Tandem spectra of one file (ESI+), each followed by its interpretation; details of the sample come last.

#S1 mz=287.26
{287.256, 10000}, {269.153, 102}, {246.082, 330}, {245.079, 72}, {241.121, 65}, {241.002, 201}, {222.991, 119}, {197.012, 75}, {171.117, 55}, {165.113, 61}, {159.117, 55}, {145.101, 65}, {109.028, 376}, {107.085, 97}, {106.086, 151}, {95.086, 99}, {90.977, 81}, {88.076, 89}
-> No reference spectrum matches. No confident formula. RT = 530 s

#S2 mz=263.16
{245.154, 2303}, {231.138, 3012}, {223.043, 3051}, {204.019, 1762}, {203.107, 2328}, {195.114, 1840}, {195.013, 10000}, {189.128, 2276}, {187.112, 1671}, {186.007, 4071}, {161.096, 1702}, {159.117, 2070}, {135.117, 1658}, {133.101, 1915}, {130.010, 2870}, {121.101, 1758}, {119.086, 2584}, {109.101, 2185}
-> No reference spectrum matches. No confident formula. Small ions: 135.117 C10H15+, 121.101 C9H13+, 119.086 C9H11+, 109.101 C8H13+. RT = 533 s

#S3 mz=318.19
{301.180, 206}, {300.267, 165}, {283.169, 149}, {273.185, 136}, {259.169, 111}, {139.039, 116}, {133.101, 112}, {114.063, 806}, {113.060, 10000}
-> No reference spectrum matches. No confident formula. RT = 548 s

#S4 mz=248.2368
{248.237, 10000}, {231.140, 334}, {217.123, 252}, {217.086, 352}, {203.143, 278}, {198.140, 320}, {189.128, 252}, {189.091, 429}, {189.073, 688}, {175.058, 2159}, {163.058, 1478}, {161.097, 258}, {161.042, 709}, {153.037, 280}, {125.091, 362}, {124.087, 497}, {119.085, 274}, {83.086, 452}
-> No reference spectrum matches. No confident formula. Small ions: 119.085 C9H11+, 83.086 C6H11+. RT = 530 s

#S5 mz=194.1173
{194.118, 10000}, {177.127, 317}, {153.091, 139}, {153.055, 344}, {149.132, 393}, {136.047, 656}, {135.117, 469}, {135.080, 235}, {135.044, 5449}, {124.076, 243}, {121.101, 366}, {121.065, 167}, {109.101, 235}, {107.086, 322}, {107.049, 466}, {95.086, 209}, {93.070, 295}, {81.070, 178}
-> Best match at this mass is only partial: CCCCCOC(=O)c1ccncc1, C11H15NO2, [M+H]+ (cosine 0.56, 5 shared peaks). No confident formula. Small ions: 135.117 C10H15+, 121.101 C9H13+, 107.086 C8H11+, 93.070 C7H9+. RT = 547 s

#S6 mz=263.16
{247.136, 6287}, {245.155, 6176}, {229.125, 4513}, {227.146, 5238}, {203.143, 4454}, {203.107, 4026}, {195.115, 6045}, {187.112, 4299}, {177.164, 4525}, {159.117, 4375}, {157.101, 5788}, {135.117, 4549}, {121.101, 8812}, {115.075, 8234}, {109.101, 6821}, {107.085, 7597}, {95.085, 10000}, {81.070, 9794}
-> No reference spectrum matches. No confident formula. Small ions: 121.101 C9H13+, 109.101 C8H13+, 107.085 C8H11+, 95.085 C7H11+, 81.070 C6H9+. RT = 527 s

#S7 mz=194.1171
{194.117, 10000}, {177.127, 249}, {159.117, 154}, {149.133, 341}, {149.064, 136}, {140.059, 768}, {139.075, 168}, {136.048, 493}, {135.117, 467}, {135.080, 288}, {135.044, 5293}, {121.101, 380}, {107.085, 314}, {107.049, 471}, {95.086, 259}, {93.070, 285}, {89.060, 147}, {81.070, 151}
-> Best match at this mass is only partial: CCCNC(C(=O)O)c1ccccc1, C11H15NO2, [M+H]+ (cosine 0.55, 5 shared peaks). No confident formula. Small ions: 135.117 C10H15+, 121.101 C9H13+, 107.085 C8H11+, 93.070 C7H9+. RT = 526 s

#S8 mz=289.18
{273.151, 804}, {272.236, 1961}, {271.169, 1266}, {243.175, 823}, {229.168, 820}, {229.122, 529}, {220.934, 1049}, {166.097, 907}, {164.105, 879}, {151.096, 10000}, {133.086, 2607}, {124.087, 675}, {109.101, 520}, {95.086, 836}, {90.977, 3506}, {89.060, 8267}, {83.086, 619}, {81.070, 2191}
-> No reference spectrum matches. No confident formula. Small ions: 109.101 C8H13+, 95.086 C7H11+, 89.060 C4H9O2+, 83.086 C6H11+, 81.070 C6H9+. RT = 534 s

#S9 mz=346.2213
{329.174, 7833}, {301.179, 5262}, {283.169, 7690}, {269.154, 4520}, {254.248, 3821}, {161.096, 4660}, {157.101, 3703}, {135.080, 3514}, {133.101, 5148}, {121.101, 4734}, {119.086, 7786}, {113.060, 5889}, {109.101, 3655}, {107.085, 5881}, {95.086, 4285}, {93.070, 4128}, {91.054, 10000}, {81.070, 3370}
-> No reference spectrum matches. No confident formula. Small ions: 133.101 C10H13+, 121.101 C9H13+, 119.086 C9H11+, 107.085 C8H11+, 91.054 C7H7+. RT = 549 s

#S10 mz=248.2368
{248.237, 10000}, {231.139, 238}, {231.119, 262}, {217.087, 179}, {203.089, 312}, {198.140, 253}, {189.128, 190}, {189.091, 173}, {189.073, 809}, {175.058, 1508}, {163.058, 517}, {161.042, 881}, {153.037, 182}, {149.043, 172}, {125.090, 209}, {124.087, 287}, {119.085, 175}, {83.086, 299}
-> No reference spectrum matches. No confident formula. Small ions: 119.085 C9H11+, 83.086 C6H11+. RT = 536 s

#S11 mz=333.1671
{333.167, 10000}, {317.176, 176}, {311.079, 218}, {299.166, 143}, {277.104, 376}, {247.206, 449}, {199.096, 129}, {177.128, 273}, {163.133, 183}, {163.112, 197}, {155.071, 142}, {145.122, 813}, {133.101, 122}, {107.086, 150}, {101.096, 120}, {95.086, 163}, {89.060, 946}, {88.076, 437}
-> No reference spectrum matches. No confident formula. Small ions: 163.133 C8H19O3+, 107.086 C8H11+, 95.086 C7H11+, 89.060 C4H9O2+, 88.076 C4H10NO+. RT = 551 s

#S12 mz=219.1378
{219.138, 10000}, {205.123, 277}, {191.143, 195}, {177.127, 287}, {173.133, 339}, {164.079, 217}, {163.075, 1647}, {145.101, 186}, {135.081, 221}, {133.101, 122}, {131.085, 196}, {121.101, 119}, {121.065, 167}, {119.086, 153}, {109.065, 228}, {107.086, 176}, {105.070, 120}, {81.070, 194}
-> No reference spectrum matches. No confident formula. Small ions: 173.133 C13H17+, 145.101 C11H13+, 131.085 C10H11+, 107.086 C8H11+, 81.070 C6H9+. RT = 535 s

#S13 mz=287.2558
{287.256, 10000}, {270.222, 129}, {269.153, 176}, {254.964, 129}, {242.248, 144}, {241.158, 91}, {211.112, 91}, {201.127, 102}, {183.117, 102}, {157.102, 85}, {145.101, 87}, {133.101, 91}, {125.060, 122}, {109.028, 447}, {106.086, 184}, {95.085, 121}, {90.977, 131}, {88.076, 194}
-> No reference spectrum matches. No confident formula. RT = 524 s

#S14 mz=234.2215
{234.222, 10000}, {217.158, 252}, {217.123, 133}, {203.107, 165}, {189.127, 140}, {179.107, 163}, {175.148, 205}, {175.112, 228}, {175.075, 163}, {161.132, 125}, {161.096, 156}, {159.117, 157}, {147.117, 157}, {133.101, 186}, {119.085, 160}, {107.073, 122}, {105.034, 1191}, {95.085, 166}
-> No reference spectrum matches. No confident formula. Small ions: 161.132 C12H17+, 147.117 C11H15+, 133.101 C10H13+, 119.085 C9H11+, 95.085 C7H11+. RT = 546 s

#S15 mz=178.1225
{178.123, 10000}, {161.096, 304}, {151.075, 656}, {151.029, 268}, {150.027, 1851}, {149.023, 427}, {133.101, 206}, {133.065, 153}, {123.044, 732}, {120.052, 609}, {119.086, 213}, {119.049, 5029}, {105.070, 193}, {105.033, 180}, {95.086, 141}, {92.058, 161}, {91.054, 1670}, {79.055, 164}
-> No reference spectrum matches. No confident formula. Small ions: 91.054 C7H7+. RT = 546 s

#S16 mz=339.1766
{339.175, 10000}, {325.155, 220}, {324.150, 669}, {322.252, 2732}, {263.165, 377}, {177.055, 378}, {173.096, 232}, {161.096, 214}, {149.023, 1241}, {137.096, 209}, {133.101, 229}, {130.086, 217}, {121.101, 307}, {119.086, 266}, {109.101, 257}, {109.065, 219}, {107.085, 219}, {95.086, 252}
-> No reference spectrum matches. No confident formula. Small ions: 133.101 C10H13+, 121.101 C9H13+, 119.086 C9H11+, 109.101 C8H13+, 95.086 C7H11+. RT = 530 s

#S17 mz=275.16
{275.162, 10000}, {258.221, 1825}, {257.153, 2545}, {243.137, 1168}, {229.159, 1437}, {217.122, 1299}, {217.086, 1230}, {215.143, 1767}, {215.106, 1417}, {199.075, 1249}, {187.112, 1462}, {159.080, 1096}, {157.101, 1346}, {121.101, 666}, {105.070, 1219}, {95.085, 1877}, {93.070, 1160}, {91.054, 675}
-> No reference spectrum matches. No confident formula. Small ions: 105.070 C8H9+, 95.085 C7H11+, 93.070 C7H9+, 91.054 C7H7+. RT = 535 s

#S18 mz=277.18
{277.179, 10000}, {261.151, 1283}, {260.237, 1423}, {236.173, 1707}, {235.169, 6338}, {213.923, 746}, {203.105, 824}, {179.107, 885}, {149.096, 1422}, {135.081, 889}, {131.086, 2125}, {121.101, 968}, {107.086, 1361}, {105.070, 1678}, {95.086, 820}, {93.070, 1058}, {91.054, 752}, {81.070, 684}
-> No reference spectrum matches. No confident formula. Small ions: 131.086 C10H11+, 121.101 C9H13+, 107.086 C8H11+, 105.070 C8H9+, 93.070 C7H9+. RT = 545 s

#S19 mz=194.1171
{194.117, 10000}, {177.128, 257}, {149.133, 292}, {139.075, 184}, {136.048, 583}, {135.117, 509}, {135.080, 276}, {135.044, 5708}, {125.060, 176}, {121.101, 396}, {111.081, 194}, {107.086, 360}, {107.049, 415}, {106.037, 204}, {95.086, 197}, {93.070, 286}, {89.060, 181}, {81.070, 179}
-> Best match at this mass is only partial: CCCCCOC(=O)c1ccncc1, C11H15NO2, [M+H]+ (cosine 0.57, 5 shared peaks). No confident formula. Small ions: 135.117 C10H15+, 121.101 C9H13+, 107.086 C8H11+, 93.070 C7H9+. RT = 541 s

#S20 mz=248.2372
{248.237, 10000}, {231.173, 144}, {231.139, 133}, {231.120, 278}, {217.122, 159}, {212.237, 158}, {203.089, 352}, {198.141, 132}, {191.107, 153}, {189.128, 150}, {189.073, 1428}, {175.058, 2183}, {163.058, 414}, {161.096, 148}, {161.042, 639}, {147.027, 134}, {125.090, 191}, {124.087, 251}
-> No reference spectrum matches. No confident formula. RT = 550 s

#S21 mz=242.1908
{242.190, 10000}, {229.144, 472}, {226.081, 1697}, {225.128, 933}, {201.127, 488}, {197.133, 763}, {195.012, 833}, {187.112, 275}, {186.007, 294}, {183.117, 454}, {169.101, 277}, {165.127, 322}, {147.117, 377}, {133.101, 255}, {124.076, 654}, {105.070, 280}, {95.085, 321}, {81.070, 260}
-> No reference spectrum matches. No confident formula. Small ions: 169.101 C13H13+, 147.117 C11H15+, 105.070 C8H9+, 95.085 C7H11+, 81.070 C6H9+. RT = 533 s

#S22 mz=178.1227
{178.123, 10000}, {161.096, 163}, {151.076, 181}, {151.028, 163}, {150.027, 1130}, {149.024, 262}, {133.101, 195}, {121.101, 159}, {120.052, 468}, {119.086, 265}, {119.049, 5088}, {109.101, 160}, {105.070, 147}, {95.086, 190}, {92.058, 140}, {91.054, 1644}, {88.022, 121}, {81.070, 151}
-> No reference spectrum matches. No confident formula. Small ions: 119.086 C9H11+, 91.054 C7H7+. RT = 552 s

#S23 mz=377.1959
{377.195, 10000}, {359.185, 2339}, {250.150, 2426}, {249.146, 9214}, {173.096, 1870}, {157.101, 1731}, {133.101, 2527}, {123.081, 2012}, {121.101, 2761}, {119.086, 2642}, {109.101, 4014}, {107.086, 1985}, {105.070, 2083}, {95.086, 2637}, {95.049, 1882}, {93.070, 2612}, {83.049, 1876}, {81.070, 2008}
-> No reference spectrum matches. No confident formula. Small ions: 121.101 C9H13+, 119.086 C9H11+, 109.101 C8H13+, 95.086 C7H11+, 93.070 C7H9+. RT = 524 s

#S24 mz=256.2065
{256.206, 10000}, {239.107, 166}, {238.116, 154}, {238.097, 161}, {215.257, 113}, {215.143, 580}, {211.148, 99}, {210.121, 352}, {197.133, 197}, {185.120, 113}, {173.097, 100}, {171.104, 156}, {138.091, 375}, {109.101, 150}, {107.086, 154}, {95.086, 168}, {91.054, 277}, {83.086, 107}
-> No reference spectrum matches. No confident formula. Small ions: 109.101 C8H13+, 107.086 C8H11+, 95.086 C7H11+, 91.054 C7H7+, 83.086 C6H11+. RT = 552 s

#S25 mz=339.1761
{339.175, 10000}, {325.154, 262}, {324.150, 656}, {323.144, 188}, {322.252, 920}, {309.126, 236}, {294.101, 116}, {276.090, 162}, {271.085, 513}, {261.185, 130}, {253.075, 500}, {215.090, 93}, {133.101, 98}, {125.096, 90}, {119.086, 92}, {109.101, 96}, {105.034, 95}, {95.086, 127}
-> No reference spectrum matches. No confident formula. Small ions: 133.101 C10H13+, 119.086 C9H11+, 109.101 C8H13+, 95.086 C7H11+. RT = 543 s

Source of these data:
Source given for the study: environmental samples
Mass spectrometer: Q Exactive
Preparation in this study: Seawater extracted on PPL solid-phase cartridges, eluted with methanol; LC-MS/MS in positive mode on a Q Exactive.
Extract: PPL solid-phase extraction
Material: seawater dissolved organic matter
Method: positive mode
Data set: Marine DOM Hawaii K-Bay Survey
Accession: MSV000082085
